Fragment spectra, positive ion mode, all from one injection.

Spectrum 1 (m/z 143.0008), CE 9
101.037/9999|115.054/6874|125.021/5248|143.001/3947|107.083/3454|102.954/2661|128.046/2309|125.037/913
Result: Unknown. Elutes at 42 s.

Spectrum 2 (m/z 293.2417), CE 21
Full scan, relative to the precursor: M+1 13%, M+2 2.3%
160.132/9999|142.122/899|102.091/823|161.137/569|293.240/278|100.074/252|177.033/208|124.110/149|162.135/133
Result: Tentatively Edetol, CC(O)CN(CCN(CC(C)O)CC(C)O)CC(C)O (C14H32N2O4, [M+H]+). Likely class: Organonitrogen compounds. (p = 0.53). Elutes at 176 s.
Possible structures for C14H32N2O4 [M+H]+ (probability): Edetol, CC(O)CN(CCN(CC(C)O)CC(C)O)CC(C)O (0.53); other (0.47)
Peaks: 293.240 = precursor; 160.132 = C8H18NO2+; 142.122 = C8H16NO+; 102.091 = C5H12NO+

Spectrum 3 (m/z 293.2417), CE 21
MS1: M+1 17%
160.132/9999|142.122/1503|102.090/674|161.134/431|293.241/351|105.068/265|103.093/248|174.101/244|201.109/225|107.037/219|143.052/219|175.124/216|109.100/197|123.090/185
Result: Tentatively Edetol, CC(O)CN(CCN(CC(C)O)CC(C)O)CC(C)O (C14H32N2O4, [M+H]+). Likely class: Organonitrogen compounds. (p = 0.51). Elutes at 248 s.
Possible structures for C14H32N2O4 [M+H]+ (probability): Edetol, CC(O)CN(CCN(CC(C)O)CC(C)O)CC(C)O (0.51); other (0.49)
Peaks: 293.241 = precursor; 160.132 = C8H18NO2+; 142.122 = C8H16NO+; 102.090 = C5H12NO+

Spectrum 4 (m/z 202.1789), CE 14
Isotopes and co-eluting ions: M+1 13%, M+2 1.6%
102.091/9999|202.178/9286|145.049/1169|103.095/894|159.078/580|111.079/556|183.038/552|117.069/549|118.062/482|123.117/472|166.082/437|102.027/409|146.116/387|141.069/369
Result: Tentatively 4-Hydroxy-1-(2-hydroxyethyl)-2,2,6,6-tetramethylpiperidine, CC1(C)CC(O)CC(C)(C)N1CCO (C11H23NO2, [M+H]+). Likely class: Piperidines. This scan alone may not settle the call. (p = 0.66). Elutes at 257 s.
Possible structures for C11H23NO2 [M+H]+ (probability): 4-Hydroxy-1-(2-hydroxyethyl)-2,2,6,6-tetramethylpiperidine, CC1(C)CC(O)CC(C)(C)N1CCO (0.66); 1-(2-hydroxyethyl)-2,2,5,6-tetramethylpiperidin-4-ol, CC1C(O)CC(C)(C)N(CCO)C1C (0.03); other (0.31)
Peaks: 202.178 = precursor; 111.079 = C7H11O+; 102.091 = C5H12NO+

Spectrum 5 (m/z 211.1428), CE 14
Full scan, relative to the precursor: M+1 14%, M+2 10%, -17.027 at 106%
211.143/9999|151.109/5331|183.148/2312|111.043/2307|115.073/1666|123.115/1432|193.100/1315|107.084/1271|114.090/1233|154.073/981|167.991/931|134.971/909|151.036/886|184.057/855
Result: Tentative composition C11H19N2O2+. Elutes at 268 s.

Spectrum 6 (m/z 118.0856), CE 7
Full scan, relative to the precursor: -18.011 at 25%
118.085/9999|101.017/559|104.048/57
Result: Tentative composition C5H12NO2+. This scan alone may not settle the call. Elutes at 354 s.

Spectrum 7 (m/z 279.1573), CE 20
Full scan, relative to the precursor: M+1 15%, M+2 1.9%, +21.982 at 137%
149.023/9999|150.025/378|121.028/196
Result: Tentatively Dibutyl phthalate, CCCCOC(=O)c1ccccc1C(=O)OCCCC or a related isomer (C16H22O4, [M+H]+). Likely class: Benzene and substituted derivatives. (p = 0.52). Elutes at 434 s.
Possible structures for C16H22O4 [M+H]+ (probability): Dibutyl phthalate, CCCCOC(=O)c1ccccc1C(=O)OCCCC (0.52); Diisobutyl phthalate, CC(C)COC(=O)c1ccccc1C(=O)OCC(C)C (0.15); MEHP, CCCCC(CC)COC(=O)c1ccccc1C(=O)O (0.03); other (0.30)
Peaks: 149.023 = C8H5O3+

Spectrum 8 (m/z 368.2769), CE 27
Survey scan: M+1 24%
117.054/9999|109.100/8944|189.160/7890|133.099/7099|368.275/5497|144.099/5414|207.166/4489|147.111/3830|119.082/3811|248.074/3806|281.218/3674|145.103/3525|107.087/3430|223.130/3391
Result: Tentative composition C21H38NO4+. Some main peaks are unassigned, so the spectrum may be mixed. Elutes at 442 s.

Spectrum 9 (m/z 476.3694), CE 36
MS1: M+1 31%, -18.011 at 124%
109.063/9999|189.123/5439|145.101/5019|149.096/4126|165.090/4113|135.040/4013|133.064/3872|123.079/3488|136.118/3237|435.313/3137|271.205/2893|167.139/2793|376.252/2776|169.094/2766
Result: Tentative composition C29H50NO4+. Some main peaks are unassigned, so the spectrum may be mixed. Elutes at 480 s.

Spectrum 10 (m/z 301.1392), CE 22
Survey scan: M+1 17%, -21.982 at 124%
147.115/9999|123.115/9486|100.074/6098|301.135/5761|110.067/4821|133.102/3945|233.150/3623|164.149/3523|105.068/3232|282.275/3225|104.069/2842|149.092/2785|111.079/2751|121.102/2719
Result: Fragments with one fitting formula: 147.115 C11H15+, 104.069 C4H10NO2+. Elutes at 491 s.

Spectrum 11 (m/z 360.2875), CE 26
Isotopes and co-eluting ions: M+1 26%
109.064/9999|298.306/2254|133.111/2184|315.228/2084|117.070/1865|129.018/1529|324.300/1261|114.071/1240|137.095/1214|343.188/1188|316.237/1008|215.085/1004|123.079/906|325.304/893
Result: Tentative composition C23H38NO2+. (p = 0.83). Elutes at 493 s.
Peaks: 316.237 = C21H32O2+•; 315.228 = C21H31O2+; 137.095 = C9H13O+; 123.079 = C8H11O+; 109.064 = C7H9O+

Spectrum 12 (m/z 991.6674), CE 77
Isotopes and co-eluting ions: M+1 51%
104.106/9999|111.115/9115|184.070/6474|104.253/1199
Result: A weak lead: LPC 16:0, C24H50NO7P, [2M+H]+. Another ion of the same compound would help confirm this. (p = 0.67). Elutes at 529 s.
Peaks: 111.115 = C8H15+; 104.106 = C5H14NO+

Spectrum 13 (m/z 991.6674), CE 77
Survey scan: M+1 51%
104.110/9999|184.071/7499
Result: Ion formula C48H101N2O14P2+; adduct and structure open. Another ion of the same compound would help confirm this. Some main peaks are unassigned, so the spectrum may be mixed. Elutes at 549 s.

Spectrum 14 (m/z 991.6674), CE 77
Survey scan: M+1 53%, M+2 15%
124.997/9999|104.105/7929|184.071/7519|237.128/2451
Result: A weak lead: LPC 16:0, C24H50NO7P, [2M+H]+. Another ion of the same compound would help confirm this. (p = 0.68). Elutes at 560 s.
Peaks: 184.071 = C9H12O4+•; 124.997 = C4HN2O3+

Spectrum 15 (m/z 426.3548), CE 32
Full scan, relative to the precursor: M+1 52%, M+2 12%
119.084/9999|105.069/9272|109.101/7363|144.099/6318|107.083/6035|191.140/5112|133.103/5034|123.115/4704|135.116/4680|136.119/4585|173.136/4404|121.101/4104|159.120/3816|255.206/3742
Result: Ion formula C25H48NO4+; adduct and structure open. This scan alone may not settle the call. Some main peaks are unassigned, so the spectrum may be mixed. Elutes at 566 s.

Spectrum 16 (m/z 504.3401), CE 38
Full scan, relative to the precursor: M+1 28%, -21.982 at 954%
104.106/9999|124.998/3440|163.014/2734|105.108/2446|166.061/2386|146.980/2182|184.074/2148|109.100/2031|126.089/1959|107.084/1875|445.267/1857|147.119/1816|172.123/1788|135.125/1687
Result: Likely the lipid LPC O-16:0 (C24H52NO6P, [M+Na]+). Another ion of the same compound would help confirm this. (p = 0.85). Elutes at 566 s.
Peaks: 445.267 = C21H43NaO6P+; 146.980 = C2H5NaO4P+; 126.089 = C5H13NNaO+; 109.100 = C8H13+; 104.106 = C5H14NO+

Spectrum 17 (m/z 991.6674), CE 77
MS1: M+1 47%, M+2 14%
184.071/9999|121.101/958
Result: A weak lead: LPC 16:0, C24H50NO7P, [2M+H]+. Another ion of the same compound would help confirm this. (p = 0.68). Elutes at 569 s.
Peaks: 184.071 = C9H12O4+•; 121.101 = C9H13+

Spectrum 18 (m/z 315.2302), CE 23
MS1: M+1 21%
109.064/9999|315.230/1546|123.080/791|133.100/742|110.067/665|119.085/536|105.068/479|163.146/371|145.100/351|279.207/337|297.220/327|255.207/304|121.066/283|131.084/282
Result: Tentatively progesterone, CC(=O)C1CCC2C3CCC4=CC(=O)CCC4(C)C3CCC12C (C21H30O2, [M+H]+). Likely class: Steroids and steroid derivatives. (p = 0.59). Elutes at 611 s.
Possible structures for C21H30O2 [M+H]+ (probability): progesterone, CC(=O)C1CCC2C3CCC4=CC(=O)CCC4(C)C3CCC12C (0.59); C=C1CCC(O)CC1=CC=C1CCCC2(C)C(C(C)=O)CCC12 (0.08); CC(=O)C1CCC2C1CCC1(C)C2CCC2=CC(=O)CCC21C (0.07); CC(C)C12CCC3C(CCC4=CC(=O)CCC43C)C1CCC2=O (0.04); other (0.22)
Peaks: 315.230 = precursor; 133.100 = C10H13+; 123.080 = C8H11O+; 119.085 = C9H11+; 109.064 = C7H9O+

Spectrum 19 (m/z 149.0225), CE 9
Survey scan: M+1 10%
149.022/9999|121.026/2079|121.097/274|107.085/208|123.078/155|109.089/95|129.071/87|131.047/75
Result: Tentative composition C8H5O3+. This scan alone may not settle the call. Elutes at 620 s.

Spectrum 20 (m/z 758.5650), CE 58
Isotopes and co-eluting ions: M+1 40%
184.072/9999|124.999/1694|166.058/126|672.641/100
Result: Ion C42H81NO8P+, likely [M+H]+ of C42H80NO8P; structure open. Likely class: Glycerophospholipids. (p = 0.99). Elutes at 700 s.
Peaks: 184.072 = C5H15NO4P+; 124.999 = C2H6O4P+

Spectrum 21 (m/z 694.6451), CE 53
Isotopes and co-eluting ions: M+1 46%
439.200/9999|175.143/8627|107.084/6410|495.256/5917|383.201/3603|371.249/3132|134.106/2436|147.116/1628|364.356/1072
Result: Tentative composition C47H84NO2+. Some main peaks are unassigned, so the spectrum may be mixed. Elutes at 760 s.

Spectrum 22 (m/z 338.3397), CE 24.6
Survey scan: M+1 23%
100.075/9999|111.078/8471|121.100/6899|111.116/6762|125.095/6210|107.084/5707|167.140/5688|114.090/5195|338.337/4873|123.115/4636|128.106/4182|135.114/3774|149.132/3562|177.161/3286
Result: A weak lead: FA 22:1 amide, C22H43NO, [M+H]+. (p = 0.51). Elutes at 760 s.
Peaks: 338.337 = precursor; 149.132 = C11H17+; 128.106 = C7H14NO+; 125.095 = C8H13O+; 121.100 = C9H13+; 114.090 = C6H12NO+; 111.116 = C8H15+; 107.084 = C8H11+; 100.075 = C5H10NO+

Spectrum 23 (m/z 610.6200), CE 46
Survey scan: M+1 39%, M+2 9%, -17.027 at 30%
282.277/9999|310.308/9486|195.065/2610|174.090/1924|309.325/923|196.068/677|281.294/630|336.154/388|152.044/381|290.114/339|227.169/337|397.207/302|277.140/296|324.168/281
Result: Ranked ion formulas (unconfirmed): C38H80N3O2+ 0.51. If right, neutral C38H79N3O2, [M+H]+. Assuming C38H80N3O2+: fragment formulas: 310.308 C20H40NO+, 309.325 C20H41N2+, 282.277 C18H36NO+, 281.294 C18H37N2+. Elutes at 795 s.

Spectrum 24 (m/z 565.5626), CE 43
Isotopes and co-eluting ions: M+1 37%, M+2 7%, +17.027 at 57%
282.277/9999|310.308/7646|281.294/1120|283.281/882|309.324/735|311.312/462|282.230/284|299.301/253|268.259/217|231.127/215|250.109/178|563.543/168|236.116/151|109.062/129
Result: Likely N-[2-(hexadecanoylamino)ethyl]octadecanamide, CCCCCCCCCCCCCCCCCC(=O)NCCNC(=O)CCCCCCCCCCCCCCC or a close isomer (C36H72N2O2, [M+H]+). (p = 0.72). Elutes at 798 s.
Possible structures for C36H72N2O2 [M+H]+ (probability): N-[2-(hexadecanoylamino)ethyl]octadecanamide, CCCCCCCCCCCCCCCCCC(=O)NCCNC(=O)CCCCCCCCCCCCCCC (0.72); other (0.28)
Peaks: 310.308 = C20H40NO+; 309.324 = C20H41N2+; 282.277 = C18H36NO+; 281.294 = C18H37N2+

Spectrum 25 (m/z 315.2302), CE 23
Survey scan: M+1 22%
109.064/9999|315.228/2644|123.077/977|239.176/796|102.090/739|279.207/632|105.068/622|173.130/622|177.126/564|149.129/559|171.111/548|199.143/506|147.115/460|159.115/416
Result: Ion formula C21H31O2+; adduct and structure open. This scan alone may not settle the call. (p = 0.98). Elutes at 803 s.
Peaks: 315.228 = precursor; 177.126 = C12H17O+; 159.115 = C12H15+; 109.064 = C7H9O+

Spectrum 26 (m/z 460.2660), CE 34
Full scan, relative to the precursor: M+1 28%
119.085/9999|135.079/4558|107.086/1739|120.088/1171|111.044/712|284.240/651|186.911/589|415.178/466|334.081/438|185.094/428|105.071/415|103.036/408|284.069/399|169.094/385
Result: Ion formula C26H38NO6+; adduct and structure open. This scan alone may not settle the call. (p = 0.94). Elutes at 808 s.
Peaks: 185.094 = C13H13O+; 135.079 = C9H11O+; 119.085 = C9H11+; 111.044 = C6H7O2+; 107.086 = C8H11+

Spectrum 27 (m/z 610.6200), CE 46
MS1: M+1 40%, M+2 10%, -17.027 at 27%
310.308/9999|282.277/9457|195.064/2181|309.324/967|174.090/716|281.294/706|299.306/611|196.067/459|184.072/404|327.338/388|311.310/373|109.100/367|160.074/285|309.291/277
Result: Tentative composition C38H80N3O2+. Another ion of the same compound would help confirm this. (p = 0.88). Elutes at 840 s.
Peaks: 310.308 = C20H40NO+; 309.324 = C20H41N2+; 282.277 = C18H36NO+; 281.294 = C18H37N2+

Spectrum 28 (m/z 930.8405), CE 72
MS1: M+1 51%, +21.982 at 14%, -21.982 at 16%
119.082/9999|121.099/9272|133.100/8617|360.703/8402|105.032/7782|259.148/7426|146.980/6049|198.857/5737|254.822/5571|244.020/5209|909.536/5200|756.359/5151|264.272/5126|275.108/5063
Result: Tentative composition C59H112NO6+. This scan alone may not settle the call. Some main peaks are unassigned, so the spectrum may be mixed. Elutes at 843 s.

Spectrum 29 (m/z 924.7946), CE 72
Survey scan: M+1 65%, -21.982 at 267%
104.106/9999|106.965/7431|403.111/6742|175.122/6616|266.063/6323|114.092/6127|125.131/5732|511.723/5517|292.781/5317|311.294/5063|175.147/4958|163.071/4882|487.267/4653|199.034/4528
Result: Tentative composition C57H107NNaO6+. Another ion of the same compound would help confirm this. Elutes at 844 s.

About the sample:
Organism: Homo sapiens
Instrument: Agilent 6550 QTOF
This injection: method: RPLC positive mode; material: follicular fluid; sample source: Follicular fluid; fertility status: Control
Title: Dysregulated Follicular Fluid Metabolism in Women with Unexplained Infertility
